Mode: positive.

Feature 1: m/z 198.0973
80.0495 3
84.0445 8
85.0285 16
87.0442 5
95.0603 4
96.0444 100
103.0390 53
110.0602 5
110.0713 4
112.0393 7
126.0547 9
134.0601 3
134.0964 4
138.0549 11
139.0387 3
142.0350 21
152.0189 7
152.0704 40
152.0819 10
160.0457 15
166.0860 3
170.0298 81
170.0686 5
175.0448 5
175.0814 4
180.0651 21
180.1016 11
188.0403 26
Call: Best ion formula, uncertain: C6H16NO6+. It comes off at 0.4 min.

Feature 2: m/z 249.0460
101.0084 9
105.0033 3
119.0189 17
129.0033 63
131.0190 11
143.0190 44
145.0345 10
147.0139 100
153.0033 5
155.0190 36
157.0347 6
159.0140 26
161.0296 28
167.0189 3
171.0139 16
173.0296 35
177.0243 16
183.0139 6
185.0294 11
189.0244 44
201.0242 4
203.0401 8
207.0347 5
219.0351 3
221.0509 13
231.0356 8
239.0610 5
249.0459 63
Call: Mass differences fit CO to 221.0509, C2H4O2 to 189.0244, CH2O2 + H2O to 185.0294. It comes off at 0.3 min.

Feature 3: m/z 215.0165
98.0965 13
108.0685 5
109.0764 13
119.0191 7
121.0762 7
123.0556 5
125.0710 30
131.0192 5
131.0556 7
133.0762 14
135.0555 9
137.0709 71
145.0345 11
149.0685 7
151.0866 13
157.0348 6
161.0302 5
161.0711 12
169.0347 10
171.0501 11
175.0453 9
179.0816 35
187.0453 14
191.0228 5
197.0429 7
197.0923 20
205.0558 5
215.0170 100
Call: Best ion formula, uncertain: C6H8NaO7+. This scan alone may not settle the call. It comes off at 0.4 min.

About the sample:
Species named by the depositors: Homo sapiens
Instrument: Q Exactive
Run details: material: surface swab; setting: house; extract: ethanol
Title: Homechem LCMS data
